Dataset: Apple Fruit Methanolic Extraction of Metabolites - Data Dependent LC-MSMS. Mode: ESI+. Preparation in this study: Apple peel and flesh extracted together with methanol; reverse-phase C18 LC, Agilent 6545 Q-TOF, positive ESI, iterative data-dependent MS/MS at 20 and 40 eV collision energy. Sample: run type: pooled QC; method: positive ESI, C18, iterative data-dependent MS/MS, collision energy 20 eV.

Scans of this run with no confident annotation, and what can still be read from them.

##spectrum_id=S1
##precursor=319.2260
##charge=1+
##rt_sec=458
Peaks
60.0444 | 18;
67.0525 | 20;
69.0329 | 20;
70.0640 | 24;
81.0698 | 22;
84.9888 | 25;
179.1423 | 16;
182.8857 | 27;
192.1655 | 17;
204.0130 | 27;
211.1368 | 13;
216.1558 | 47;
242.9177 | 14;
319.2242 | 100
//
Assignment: Small ions: 81.0698 C6H9+, 60.0444 C2H6NO+.

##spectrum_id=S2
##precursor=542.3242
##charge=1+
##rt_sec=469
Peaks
86.0964 | 12 <C5H12N+>;
104.1073 | 100 <C5H14NO+>;
146.9829 | 11 <C2H5NaO4P+>;
337.2749 | 4 <C21H37O3+>;
483.2474 | 70 <C23H41NaO7P+ (C3H9N lost)>;
484.2505 | 11;
542.3231 | 40 <C26H50NNaO7P+ precursor>
//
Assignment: Likely formula C26H50NO7P ([M+Na]+, ion C26H50NNaO7P+).

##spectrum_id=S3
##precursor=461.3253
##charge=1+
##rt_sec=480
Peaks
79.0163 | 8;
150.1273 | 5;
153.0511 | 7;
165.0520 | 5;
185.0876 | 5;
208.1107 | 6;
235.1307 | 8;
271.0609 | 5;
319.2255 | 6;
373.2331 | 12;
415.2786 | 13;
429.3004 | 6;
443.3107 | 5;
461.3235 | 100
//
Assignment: Small ions: 150.1273 C10H16N+.

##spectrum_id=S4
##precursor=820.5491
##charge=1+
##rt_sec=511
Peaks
86.0967 | 9 <C5H12N+>;
107.0817 | 1;
146.9813 | 3 <C2H5NaO4P+>;
637.4839 | 19;
638.4880 | 2;
761.4754 | 21 <C41H71NaO9P+ (C3H9N lost)>;
762.4777 | 4;
820.5504 | 100 <C44H80NNaO9P+ precursor>
//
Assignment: Likely formula C44H80NO9P ([M+Na]+, ion C44H80NNaO9P+).

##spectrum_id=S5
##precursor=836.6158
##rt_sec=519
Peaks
57.0332 | 1 <C3H5O+>;
57.0698 | 1 <C4H9+>;
60.0802 | 1 <C3H10N+>;
83.0877 | 1;
86.0961 | 7 <C5H12N+>;
111.1152 | 1;
146.9816 | 6 <C2H5NaO4P+>;
631.5613 | 2;
653.5466 | 7;
654.5520 | 2;
777.5385 | 15 <C43H79NaO8P+ (C3H9N lost)>;
778.5435 | 2;
780.2086 | 1;
836.6129 | 100 <C46H88NNaO8P+ precursor>
//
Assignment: Best ion formula, uncertain: C46H88NNaO8P+.

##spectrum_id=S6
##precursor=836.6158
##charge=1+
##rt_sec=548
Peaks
46.0657 | 1 <C2H8N+>;
71.0739 | 1;
86.0970 | 3 <C5H12N+>;
121.1032 | 1;
146.9828 | 5 <C2H5NaO4P+>;
568.1935 | 1;
631.5651 | 2;
653.5490 | 5;
654.5549 | 1;
777.5420 | 11 <C43H79NaO8P+ (C3H9N lost)>;
778.5447 | 2;
836.6154 | 100 <C46H88NNaO8P+ precursor>
//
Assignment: Best ion formula, uncertain: C46H88NNaO8P+. Class: Glycerophospholipids.

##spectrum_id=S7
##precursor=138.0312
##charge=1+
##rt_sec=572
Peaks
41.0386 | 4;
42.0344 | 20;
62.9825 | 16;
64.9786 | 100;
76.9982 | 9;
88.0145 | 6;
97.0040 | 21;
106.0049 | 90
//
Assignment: Losses from the precursor: CH4O to 106.0049. Small ions: 42.0344 C2H4N+.

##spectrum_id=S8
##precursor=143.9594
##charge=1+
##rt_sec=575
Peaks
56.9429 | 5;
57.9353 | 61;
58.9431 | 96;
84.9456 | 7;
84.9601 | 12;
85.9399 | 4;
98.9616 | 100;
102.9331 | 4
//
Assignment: Reads as inorganic or metal-containing ion.

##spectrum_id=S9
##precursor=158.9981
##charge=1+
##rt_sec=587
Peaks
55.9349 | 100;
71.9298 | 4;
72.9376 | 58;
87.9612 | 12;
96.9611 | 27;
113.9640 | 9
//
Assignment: Reads as inorganic or metal-containing ion.

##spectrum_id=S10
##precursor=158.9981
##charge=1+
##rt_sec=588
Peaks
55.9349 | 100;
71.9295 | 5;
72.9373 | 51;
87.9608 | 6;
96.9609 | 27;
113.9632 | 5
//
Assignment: Reads as inorganic or metal-containing ion.
